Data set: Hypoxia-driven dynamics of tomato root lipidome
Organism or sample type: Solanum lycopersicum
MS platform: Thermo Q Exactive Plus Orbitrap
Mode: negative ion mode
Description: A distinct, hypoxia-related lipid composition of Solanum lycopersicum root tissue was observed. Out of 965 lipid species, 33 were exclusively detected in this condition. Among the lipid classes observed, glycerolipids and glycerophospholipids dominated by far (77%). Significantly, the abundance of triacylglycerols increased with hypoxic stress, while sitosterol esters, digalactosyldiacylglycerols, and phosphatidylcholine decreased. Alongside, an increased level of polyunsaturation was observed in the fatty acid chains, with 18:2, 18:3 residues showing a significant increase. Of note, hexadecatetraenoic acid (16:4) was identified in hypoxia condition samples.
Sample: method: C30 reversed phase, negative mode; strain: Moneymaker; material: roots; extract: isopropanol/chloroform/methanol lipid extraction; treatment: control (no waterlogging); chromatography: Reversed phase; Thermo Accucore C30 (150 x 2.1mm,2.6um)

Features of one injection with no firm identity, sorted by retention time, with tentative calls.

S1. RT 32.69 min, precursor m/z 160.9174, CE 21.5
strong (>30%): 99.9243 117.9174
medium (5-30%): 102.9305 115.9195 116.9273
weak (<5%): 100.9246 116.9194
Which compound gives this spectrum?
Likely inorganic or metal-containing ion. The spectrum may be mixed.

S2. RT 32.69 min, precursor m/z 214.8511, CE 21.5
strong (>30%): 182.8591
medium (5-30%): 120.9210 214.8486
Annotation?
Likely inorganic or metal-containing ion. This scan alone may not settle the call. The spectrum may be mixed.

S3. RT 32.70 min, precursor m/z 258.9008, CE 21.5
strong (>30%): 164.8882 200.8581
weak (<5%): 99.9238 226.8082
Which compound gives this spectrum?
Likely inorganic or metal-containing ion. This scan alone may not settle the call.

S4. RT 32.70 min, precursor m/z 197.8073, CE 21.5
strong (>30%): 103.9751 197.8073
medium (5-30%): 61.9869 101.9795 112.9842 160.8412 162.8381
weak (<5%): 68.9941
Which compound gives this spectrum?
Likely inorganic or metal-containing ion.

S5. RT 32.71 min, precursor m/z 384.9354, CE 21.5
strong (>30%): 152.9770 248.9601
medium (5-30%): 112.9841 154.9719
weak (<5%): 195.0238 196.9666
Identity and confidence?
Likely inorganic or metal-containing ion.

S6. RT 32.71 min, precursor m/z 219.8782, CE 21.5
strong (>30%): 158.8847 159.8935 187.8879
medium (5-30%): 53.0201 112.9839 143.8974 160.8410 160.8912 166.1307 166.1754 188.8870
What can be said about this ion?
Likely inorganic or metal-containing ion.

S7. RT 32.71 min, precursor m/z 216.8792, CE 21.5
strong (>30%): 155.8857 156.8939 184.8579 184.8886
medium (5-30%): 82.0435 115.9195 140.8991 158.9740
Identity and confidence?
Likely inorganic or metal-containing ion.

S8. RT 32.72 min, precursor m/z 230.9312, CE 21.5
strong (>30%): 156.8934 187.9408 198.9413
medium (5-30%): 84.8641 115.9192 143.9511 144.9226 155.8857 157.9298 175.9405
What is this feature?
Likely inorganic or metal-containing ion.

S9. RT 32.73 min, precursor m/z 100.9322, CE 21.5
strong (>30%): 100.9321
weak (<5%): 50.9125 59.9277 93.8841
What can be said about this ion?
Likely inorganic or metal-containing ion. This scan alone may not settle the call.

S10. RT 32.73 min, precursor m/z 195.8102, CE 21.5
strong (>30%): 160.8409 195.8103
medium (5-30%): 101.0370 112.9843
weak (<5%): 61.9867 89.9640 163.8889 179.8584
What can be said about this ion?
Likely inorganic or metal-containing ion.

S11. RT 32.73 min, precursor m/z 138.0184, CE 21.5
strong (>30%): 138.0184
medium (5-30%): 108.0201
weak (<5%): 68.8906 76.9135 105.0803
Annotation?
Likely inorganic or metal-containing ion. This scan alone may not settle the call.

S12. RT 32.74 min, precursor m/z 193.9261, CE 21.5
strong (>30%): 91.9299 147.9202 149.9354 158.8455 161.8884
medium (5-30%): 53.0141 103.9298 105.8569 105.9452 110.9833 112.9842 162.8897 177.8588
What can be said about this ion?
Likely inorganic or metal-containing ion. The spectrum may be mixed.

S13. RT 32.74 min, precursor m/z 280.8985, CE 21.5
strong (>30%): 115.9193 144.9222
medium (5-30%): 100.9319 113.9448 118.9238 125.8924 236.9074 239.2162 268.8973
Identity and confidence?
Likely inorganic or metal-containing ion.

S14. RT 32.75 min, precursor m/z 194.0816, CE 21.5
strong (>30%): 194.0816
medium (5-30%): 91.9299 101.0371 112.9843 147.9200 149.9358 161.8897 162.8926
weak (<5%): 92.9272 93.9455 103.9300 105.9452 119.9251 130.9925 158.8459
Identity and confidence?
Likely inorganic or metal-containing ion. This scan alone may not settle the call.

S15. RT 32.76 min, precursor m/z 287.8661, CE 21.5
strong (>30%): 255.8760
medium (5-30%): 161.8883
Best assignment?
Likely inorganic or metal-containing ion. This scan alone may not settle the call.

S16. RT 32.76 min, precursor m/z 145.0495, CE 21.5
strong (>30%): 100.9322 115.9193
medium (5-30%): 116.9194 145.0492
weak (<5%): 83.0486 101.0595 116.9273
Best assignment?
Likely inorganic or metal-containing ion. The spectrum may be mixed.

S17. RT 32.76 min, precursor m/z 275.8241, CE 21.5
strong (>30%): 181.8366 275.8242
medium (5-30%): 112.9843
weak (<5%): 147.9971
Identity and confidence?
Likely inorganic or metal-containing ion. This scan alone may not settle the call.

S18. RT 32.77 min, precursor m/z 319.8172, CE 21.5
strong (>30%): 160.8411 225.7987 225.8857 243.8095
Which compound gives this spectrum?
Likely inorganic or metal-containing ion.

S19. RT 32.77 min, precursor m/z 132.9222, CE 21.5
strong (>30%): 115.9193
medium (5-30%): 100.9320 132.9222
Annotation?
Likely inorganic or metal-containing ion. This scan alone may not settle the call.

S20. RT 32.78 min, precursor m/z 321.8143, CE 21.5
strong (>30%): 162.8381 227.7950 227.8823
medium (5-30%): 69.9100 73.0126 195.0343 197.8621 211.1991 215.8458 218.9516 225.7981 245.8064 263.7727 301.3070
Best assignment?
Likely inorganic or metal-containing ion.

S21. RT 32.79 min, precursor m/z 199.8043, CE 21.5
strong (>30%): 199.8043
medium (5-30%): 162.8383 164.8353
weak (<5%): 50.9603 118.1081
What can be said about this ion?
Likely inorganic or metal-containing ion. This scan alone may not settle the call.

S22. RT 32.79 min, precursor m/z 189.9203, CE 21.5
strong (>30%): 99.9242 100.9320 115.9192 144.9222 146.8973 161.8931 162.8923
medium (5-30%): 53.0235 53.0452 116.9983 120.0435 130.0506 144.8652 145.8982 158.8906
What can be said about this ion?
Likely inorganic or metal-containing ion.

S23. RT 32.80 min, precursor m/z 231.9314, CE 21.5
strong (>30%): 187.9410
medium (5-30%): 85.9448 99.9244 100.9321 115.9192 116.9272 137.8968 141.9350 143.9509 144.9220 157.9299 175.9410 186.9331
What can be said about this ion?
Likely inorganic or metal-containing ion.

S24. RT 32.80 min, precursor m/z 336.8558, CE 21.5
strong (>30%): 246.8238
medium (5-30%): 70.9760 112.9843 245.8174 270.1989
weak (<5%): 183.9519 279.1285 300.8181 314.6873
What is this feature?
Likely inorganic or metal-containing ion.

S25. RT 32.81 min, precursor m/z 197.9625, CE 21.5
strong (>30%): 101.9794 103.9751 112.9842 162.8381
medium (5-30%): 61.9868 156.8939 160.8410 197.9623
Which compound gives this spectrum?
Likely inorganic or metal-containing ion. The spectrum may be mixed.
